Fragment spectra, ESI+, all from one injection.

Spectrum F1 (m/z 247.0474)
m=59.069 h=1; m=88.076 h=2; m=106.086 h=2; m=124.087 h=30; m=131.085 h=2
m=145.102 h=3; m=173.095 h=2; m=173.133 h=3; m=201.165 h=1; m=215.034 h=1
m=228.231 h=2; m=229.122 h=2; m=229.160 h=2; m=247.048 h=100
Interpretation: Small ions: 88.076 C4H10NO+. Eluted at 225 s.

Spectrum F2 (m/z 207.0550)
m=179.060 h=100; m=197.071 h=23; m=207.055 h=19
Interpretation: Ion formula C13H7N2O+; adduct and structure open. Eluted at 226 s.
Annotated peaks: 207.055 C13H7N2O+ (precursor); 179.060 C12H7N2+ (CO lost)
Possible structures (probability): phenazine-1-carboxylic acid, O=C(O)c1cccc2nc3ccccc3nc12 as [M+H-H2O]+, p=30%; 3-(diisocyanomethylidene)-2-methylideneinden-1-one, [C-]#[N+]C([N+]#[C-])=C1C(=C)C(=O)c2ccccc21 as [M+H]+, p=3%; 2-(3-formylinden-1-ylidene)propanedinitrile, N#CC(C#N)=C1C=C(C=O)c2ccccc21 as [M+H]+, p=3%; something else, p=64%

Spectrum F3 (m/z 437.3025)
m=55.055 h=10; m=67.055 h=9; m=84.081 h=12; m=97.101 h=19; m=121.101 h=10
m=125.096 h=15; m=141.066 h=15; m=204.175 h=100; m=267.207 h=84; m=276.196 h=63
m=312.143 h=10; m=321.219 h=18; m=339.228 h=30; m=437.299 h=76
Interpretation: Best ion formula, uncertain: C24H41N2O5+. Eluted at 252 s.
Annotated peaks: 437.299 C24H41N2O5+ (precursor); 339.228 C18H31N2O4+ (C6H10O lost); 276.196 C17H26NO2+; 267.207 C15H27N2O2+; 204.175 C14H22N+; 141.066 C6H9N2O2+; 125.096 C8H13O+; 121.101 C9H13+; 97.101 C7H13+; 84.081 C5H10N+; 67.055 C5H7+; 55.055 C4H7+

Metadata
Organism or sample type: Homo sapiens
Mass spectrometer: Q Exactive
Sample metadata: clinical group: rheumatoid arthritis; treatment: Rox diet; material: feces; time: day 0 of diet
Data set: Pilot Data - Human Rheumatoid arthritis
Accession: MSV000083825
